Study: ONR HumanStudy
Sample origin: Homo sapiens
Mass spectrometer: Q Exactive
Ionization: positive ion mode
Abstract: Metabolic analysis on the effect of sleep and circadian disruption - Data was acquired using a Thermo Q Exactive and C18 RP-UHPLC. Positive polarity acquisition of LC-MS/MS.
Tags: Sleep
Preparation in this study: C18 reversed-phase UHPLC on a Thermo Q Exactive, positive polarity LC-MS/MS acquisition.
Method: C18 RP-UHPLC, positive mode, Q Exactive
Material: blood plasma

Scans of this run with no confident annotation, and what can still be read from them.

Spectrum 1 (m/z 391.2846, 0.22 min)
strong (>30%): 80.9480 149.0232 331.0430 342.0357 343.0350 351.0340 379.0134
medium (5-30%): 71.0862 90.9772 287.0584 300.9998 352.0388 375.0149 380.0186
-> Ion C24H39O4+, likely [M+H]+ of C24H38O4; structure open.

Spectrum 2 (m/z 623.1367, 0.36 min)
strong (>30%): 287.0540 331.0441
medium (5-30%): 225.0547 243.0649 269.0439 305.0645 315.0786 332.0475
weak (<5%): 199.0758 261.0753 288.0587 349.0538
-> Formula candidates: C29H28NaO14+ (92% of fragment height). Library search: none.

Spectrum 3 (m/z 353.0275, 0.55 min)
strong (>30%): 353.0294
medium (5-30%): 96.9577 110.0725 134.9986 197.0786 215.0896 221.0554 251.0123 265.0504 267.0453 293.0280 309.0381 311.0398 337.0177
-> Mass differences fit CO2 to 309.0381. No confident formula. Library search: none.

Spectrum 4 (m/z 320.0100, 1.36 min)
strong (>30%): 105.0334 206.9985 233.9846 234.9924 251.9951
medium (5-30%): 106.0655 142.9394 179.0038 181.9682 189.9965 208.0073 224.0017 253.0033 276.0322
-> Fragments with one fitting formula: 106.0655 C7H8N+. Formula candidates: C10H11ClN3O5S+ (87% of fragment height). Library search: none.

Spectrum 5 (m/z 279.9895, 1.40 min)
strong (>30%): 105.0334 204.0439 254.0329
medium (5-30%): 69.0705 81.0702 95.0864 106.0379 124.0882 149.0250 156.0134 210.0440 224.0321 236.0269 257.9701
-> Fragments with one fitting formula: 69.0705 C5H9+. No confident formula. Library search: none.

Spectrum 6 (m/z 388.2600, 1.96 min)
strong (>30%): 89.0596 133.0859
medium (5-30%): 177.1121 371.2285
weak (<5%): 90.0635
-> Fragments with one fitting formula: 89.0596 C4H9O2+. Often a marker: 89.0596 (polyethylene glycol unit); isomers are possible. Formula candidates: C20H39NO4P+ (58% of fragment height). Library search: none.

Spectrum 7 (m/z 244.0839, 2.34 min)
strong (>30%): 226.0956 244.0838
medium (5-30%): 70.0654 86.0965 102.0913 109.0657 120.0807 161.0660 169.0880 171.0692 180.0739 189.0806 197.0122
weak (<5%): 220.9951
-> Fragments with one fitting formula: 120.0807 C8H10N+, 109.0657 C7H9O+, 86.0965 C5H12N+, 70.0654 C4H8N+. Often a marker: 120.0807 (phenylalanine immonium), 86.0965 (leucine or isoleucine immonium), 70.0654 (proline immonium); isomers are possible. No confident formula. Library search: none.

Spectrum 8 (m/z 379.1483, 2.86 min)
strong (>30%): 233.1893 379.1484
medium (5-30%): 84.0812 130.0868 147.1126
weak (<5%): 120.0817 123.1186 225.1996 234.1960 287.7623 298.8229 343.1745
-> Fragments with one fitting formula: 147.1126 C6H15N2O2+, 130.0868 C6H12NO2+, 120.0817 C8H10N+, 84.0812 C5H10N+. No confident formula. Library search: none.

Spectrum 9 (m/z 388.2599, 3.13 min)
strong (>30%): 156.0766 [C6H10N3O2+] 233.1898 [C16H25O+]
medium (5-30%): 110.0713 [C5H8N3+] 234.1967 [C14H24N3+]
weak (<5%): 157.0831 202.1106 257.0765
-> Ion formula probably C22H34N3O3+.
Ranked candidates for C22H33N3O3 [M+H]+: CC(NC(Cc1cnc[nH]1)C(=O)O)c1cc(C(C)(C)C)c(O)c(C(C)(C)C)c1 (in silico) (0.12); something else (0.88)

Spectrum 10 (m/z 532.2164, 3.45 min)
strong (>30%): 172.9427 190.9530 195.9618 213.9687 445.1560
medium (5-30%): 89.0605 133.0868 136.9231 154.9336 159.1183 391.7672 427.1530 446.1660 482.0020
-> Fragments with one fitting formula: 133.0868 C6H13O3+, 89.0605 C4H9O2+. No confident formula. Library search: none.

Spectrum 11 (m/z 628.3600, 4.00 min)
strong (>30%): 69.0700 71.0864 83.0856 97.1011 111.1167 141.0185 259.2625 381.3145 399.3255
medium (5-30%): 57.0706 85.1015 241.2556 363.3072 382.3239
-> Ion formula probably C32H52NO11+. The selected precursor is its M+2 isotope peak.

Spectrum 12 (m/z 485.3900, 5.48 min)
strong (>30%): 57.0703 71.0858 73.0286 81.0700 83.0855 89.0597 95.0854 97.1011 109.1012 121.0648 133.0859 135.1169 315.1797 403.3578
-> Fragments with one fitting formula: 135.1169 C10H15+, 109.1012 C8H13+, 97.1011 C7H13+, 95.0854 C7H11+, 89.0597 C4H9O2+, 83.0855 C6H11+, 81.0700 C6H9+, 73.0286 C3H5O2+, 71.0858 C5H11+, 57.0703 C4H9+. Often a marker: 89.0597 (polyethylene glycol unit); isomers are possible. No confident formula. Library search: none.

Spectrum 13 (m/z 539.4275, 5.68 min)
strong (>30%): 57.0702 [C4H9+] 67.0544 [C5H7+] 69.0701 [C5H9+] 71.0858 [C5H11+] 81.0698 [C6H9+] 83.0855 [C6H11+] 85.0284 [C4H5O2+] 95.0854 [C7H11+] 97.1011 [C7H13+] 101.0596 [C5H9O2+] 109.1010 [C8H13+] 111.0439 [C6H7O2+] 133.1012 [C10H13+] 189.1638 [C14H21+]
-> Ion formula probably C32H59O6+. Another ion of the same compound would help confirm this.

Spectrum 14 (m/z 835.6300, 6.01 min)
strong (>30%): 184.0733 [C5H15NO4P+]
medium (5-30%): 86.0964 [C5H12N+] 146.9818 185.0768
weak (<5%): 124.9999 [C2H6O4P+]
-> Ion formula probably C48H88N2O7P+. Another ion of the same compound would help confirm this.

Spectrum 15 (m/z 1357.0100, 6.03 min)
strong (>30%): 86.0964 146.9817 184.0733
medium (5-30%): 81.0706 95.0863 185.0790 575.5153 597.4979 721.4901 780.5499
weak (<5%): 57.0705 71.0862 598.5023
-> Fragments with one fitting formula: 95.0863 C7H11+, 86.0964 C5H12N+, 81.0706 C6H9+. No confident formula. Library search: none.

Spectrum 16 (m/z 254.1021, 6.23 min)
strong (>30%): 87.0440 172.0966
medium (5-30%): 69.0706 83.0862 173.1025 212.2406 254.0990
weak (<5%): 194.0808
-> Formula candidates: C12H16NO5+ (77% of fragment height). If right, neutral C12H15NO5, [M+H]+. Under C12H16NO5+: main product ions: 172.0966 C8H14NO3+, 87.0440 C4H7O2+, 83.0862 C6H11+, 69.0706 C5H9+. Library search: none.

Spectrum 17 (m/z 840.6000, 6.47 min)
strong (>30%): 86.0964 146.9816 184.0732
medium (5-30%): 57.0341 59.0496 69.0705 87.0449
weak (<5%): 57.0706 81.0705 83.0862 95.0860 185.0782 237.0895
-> Fragments with one fitting formula: 87.0449 C4H7O2+, 86.0964 C5H12N+, 69.0705 C5H9+, 59.0496 C3H7O+, 57.0341 C3H5O+. No confident formula. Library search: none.

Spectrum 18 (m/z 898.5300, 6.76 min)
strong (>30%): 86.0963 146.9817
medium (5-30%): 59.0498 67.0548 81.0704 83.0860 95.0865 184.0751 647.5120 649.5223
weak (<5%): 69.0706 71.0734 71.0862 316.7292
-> Fragments with one fitting formula: 95.0865 C7H11+, 86.0963 C5H12N+, 83.0860 C6H11+, 81.0704 C6H9+, 67.0548 C5H7+, 59.0498 C3H7O+. No confident formula. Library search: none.

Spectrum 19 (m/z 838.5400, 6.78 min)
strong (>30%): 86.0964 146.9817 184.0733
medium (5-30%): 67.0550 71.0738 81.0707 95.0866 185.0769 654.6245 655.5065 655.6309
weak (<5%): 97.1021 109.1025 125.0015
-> Fragments with one fitting formula: 86.0964 C5H12N+, 81.0707 C6H9+, 67.0550 C5H7+. No confident formula. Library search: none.

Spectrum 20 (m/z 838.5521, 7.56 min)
strong (>30%): 86.0964 [C5H12N+] 146.9817 [C2H5NaO4P+] 184.0733
medium (5-30%): 185.0796 655.6234
weak (<5%): 57.0705 73.0288 95.0861 621.4972 654.6219 779.6225
-> Ion formula probably C44H82NNaO10P+. Another ion of the same compound would help confirm this.

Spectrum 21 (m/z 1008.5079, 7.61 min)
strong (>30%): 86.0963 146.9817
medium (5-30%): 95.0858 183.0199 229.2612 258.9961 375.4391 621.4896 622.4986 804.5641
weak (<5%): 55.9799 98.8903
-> Fragments with one fitting formula: 95.0858 C7H11+, 86.0963 C5H12N+. Often a marker: 86.0963 (leucine or isoleucine immonium); isomers are possible. No confident formula. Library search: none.
